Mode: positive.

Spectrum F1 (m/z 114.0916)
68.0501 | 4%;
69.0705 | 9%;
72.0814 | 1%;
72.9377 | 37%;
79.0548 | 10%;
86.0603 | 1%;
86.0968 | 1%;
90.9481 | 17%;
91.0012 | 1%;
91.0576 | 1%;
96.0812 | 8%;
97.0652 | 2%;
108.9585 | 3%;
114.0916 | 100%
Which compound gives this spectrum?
Ion C6H12NO+, likely [M+H]+ of C6H11NO; structure open. Retention 165 s.

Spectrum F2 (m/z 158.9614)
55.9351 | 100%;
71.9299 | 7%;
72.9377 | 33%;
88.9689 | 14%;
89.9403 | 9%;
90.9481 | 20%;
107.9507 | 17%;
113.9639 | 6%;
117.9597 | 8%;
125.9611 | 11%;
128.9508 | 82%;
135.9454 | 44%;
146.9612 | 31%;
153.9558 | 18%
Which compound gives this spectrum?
Likely inorganic or metal-containing ion. (p = 0.80). Retention 167 s.

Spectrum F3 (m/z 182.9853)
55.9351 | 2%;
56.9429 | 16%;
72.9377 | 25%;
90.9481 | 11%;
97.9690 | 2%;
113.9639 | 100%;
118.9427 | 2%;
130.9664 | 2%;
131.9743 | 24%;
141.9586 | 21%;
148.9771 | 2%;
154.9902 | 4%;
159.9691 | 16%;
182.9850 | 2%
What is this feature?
Likely inorganic or metal-containing ion. (p = 0.80). Retention 168 s.

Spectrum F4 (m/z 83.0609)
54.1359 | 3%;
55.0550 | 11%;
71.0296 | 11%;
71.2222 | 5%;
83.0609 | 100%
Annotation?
Ion formula C4H7N2+; adduct and structure open. This scan alone may not settle the call. Retention 169 s.

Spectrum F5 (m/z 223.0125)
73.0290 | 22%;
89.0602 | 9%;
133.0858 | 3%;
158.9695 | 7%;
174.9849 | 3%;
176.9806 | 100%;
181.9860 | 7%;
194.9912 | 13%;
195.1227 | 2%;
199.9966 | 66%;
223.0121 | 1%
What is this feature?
Small ions: 73.0290 C3H5O2+. Retention 170 s.

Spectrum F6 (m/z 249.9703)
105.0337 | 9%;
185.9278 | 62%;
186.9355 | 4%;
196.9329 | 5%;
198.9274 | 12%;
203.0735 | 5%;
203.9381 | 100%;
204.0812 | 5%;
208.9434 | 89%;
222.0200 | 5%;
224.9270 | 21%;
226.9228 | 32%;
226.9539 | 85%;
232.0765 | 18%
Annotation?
Likely inorganic or metal-containing ion. (p = 0.80). Retention 170 s.

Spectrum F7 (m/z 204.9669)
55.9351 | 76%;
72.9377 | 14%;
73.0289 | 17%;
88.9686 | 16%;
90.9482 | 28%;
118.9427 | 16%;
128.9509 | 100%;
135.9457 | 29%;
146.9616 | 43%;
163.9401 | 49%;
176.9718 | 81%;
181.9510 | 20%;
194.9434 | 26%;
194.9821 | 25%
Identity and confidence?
Likely inorganic or metal-containing ion. (p = 0.80). Retention 170 s.

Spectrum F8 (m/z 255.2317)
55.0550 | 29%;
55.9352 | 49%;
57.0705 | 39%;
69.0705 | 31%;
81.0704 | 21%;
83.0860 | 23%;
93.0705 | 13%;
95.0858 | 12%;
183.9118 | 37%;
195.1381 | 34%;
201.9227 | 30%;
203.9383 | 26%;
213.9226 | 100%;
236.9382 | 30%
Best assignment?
Ion formula C16H31O2+; adduct and structure open. Some main peaks are unassigned, so the spectrum may be mixed. Retention 171 s.

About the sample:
MS platform: Q Exactive
This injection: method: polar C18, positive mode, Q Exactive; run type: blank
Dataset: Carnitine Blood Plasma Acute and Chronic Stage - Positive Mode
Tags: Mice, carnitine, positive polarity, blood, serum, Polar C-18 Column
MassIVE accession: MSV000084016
